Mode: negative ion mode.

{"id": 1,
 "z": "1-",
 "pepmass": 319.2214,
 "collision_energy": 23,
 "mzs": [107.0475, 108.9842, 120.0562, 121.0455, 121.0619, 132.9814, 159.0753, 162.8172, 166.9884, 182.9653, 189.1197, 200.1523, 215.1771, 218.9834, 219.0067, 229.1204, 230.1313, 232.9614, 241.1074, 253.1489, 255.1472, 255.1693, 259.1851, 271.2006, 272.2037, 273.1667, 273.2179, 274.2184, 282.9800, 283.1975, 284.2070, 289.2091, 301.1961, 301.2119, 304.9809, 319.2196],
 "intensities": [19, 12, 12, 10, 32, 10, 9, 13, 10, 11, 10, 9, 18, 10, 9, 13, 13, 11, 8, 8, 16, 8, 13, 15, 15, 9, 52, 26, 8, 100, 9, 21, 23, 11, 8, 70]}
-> Neutral losses: H2O to 301.2119. Formula: undetermined. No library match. Elutes at 5.7 min.

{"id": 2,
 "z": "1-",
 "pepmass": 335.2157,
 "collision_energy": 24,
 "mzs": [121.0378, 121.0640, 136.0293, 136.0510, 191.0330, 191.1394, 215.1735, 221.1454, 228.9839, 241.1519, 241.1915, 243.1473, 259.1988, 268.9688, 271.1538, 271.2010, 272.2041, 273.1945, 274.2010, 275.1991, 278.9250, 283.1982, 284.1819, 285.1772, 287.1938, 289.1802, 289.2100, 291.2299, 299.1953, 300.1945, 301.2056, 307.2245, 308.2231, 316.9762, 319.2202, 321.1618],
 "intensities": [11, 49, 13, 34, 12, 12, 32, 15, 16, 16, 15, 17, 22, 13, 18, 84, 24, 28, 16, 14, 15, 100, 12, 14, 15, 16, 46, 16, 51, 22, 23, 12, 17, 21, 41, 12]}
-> Neutral losses: 2 H2O to 299.1953, CH2O2 to 289.2100, CH2O2 + H2O to 271.2010. Formula: undetermined. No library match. Elutes at 5.7 min.

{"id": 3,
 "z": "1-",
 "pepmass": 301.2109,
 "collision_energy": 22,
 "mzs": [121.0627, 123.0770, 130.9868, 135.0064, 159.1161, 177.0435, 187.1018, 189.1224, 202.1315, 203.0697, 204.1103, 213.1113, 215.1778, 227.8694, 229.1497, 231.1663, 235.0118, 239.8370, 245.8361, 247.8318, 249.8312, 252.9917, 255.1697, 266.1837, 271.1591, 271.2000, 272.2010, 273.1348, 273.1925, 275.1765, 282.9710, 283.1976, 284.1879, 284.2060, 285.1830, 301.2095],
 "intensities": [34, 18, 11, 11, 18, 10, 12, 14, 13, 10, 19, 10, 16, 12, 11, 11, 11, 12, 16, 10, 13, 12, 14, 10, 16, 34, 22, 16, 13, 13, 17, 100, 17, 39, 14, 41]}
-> Neutral losses: CH2O to 271.2000, C2H6O to 255.1697. Formula: undetermined. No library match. Elutes at 5.7 min.

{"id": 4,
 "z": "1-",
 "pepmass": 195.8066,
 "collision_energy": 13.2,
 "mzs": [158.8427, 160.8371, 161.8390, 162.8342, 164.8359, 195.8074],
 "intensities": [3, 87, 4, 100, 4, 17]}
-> Reads as inorganic or metal-containing ion. Elutes at 5.9 min.

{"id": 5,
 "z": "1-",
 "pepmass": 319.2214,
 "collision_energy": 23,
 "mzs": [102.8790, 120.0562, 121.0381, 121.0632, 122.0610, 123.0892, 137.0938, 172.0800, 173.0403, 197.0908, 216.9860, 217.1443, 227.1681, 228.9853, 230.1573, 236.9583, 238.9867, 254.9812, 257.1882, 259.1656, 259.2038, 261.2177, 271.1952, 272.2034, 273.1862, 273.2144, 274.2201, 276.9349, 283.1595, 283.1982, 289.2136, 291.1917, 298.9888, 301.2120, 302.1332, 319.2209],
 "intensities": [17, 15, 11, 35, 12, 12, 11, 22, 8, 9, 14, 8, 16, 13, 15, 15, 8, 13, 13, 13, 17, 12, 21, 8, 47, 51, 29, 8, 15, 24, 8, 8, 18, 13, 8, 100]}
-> Neutral losses: H2O to 301.2120. Formula: undetermined. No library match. Elutes at 5.9 min.

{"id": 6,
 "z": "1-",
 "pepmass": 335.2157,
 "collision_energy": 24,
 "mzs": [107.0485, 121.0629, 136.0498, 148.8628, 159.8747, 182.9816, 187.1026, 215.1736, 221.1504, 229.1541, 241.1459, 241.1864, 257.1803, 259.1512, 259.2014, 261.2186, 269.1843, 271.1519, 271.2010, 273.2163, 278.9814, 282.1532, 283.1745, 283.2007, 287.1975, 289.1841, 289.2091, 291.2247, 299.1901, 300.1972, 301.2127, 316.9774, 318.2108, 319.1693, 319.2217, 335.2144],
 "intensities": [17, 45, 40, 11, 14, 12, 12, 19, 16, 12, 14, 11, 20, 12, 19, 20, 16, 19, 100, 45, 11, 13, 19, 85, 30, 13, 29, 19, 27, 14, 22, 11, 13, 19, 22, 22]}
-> Neutral losses: CO2 to 291.2247, CH2O2 to 289.2091, CH2O2 + H2O to 271.2010. Ranked ion formulas (unconfirmed): C15H31N2O6- 0.58. If C15H31N2O6-: fragments: 273.2163 C14H29N2O3-, 271.2010 C14H27N2O3-, 271.1519 C14H23O5-, 269.1843 C14H25N2O3-, 259.2014 C13H27N2O3-, 229.1541 C11H21N2O3-, 215.1736 C11H23N2O2-, 107.0485 C7H7O-. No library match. Elutes at 5.9 min.

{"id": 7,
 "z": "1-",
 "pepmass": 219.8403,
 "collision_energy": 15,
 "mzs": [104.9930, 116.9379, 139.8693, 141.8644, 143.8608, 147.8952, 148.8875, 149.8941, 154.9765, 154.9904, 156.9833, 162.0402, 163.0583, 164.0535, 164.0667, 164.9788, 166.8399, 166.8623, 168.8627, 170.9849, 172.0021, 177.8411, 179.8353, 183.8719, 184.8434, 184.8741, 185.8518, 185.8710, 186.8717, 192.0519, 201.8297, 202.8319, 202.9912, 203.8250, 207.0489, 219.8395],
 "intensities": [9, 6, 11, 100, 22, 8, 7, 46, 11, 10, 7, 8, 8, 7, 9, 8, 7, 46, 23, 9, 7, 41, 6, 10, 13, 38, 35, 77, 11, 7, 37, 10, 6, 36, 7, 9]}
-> Reads as inorganic or metal-containing ion. This scan alone may not settle the call. Elutes at 5.9 min.

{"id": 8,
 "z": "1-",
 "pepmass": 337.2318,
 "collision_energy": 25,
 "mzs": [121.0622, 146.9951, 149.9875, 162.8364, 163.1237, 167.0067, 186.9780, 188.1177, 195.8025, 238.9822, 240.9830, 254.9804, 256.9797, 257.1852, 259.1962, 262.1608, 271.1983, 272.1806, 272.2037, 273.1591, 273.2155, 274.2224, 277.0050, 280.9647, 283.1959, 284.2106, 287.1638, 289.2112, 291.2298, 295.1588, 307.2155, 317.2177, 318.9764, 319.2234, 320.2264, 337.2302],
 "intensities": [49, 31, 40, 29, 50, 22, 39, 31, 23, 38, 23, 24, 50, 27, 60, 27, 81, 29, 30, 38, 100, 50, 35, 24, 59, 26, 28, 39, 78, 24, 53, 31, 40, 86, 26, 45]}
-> Neutral losses: CH2O2 + H2O to 273.2155. Formula: undetermined. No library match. Elutes at 6.0 min.

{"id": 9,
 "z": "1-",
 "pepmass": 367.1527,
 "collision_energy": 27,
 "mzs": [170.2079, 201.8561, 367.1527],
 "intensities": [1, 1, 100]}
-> Ion formula probably C22H23O5-. This scan alone may not settle the call. Elutes at 6.0 min.

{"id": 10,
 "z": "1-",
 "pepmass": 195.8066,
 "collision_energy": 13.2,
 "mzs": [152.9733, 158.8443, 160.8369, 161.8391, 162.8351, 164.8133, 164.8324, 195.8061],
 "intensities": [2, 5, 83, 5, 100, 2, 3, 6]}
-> Reads as inorganic or metal-containing ion. Elutes at 6.0 min.

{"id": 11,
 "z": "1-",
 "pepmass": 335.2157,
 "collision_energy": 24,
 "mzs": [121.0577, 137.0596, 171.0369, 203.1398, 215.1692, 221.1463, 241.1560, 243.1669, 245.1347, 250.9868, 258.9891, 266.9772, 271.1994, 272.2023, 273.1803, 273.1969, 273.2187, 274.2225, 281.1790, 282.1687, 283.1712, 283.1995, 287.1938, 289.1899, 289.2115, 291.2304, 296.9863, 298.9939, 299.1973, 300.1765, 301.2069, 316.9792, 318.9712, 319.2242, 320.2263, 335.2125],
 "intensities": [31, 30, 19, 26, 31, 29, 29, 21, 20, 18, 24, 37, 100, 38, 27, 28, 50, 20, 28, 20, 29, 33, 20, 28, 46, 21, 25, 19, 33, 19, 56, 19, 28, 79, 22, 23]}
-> Neutral losses: CH2O2 to 289.2115, CH2O2 + H2O to 271.1994. Formula: undetermined. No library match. Elutes at 6.1 min.

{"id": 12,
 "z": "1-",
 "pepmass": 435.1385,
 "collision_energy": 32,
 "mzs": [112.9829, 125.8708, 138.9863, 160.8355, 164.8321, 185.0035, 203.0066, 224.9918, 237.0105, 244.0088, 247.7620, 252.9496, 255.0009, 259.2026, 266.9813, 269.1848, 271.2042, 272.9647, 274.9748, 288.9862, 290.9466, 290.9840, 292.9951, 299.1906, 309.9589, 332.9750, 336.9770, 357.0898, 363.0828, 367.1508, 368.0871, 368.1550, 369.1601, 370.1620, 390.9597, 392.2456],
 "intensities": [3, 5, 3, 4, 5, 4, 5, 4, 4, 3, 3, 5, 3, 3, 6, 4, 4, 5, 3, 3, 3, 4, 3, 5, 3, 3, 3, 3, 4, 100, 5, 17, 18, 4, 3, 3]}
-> Ranked ion formulas (unconfirmed): C21H27N2O4S2- 0.26. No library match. Elutes at 6.1 min.

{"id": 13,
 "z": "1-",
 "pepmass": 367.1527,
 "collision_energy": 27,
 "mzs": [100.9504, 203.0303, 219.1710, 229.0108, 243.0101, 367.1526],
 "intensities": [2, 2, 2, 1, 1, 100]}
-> Ion formula probably C22H23O5-. Elutes at 6.2 min.

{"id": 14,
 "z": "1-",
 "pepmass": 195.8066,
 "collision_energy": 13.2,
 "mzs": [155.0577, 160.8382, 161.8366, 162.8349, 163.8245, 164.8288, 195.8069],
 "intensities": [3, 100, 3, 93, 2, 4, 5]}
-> Reads as inorganic or metal-containing ion. Elutes at 6.2 min.

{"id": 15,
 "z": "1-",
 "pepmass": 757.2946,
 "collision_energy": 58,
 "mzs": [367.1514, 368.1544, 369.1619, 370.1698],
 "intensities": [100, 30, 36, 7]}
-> Ranked ion formulas (unconfirmed): C46H45O10- 0.51. If right, neutral C46H46O10, [M-H]-. If C46H45O10-: main product ions: 369.1619 C29H21-, 367.1514 C22H23O5-. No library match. Elutes at 6.2 min.

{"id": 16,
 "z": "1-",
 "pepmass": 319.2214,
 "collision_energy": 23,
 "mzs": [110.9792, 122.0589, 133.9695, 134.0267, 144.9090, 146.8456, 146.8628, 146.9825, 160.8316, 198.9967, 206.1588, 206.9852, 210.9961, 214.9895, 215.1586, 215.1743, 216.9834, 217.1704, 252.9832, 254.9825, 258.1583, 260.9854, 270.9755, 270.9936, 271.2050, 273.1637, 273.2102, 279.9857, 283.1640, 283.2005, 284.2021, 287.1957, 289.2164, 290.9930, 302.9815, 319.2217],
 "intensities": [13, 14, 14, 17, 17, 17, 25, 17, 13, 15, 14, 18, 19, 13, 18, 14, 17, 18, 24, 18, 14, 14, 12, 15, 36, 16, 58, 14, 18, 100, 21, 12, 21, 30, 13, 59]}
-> Neutral losses: CH4O to 287.1957, 2 H2O to 283.2005. Formula: undetermined. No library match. Elutes at 6.2 min.

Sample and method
Sample origin: Homo sapiens
MS platform: Agilent 6550 QTOF
Sample: method: RPLC negative mode; material: follicular fluid; clinical group: unexplained infertility; fertility status: UI; sample source: Follicular fluid
Data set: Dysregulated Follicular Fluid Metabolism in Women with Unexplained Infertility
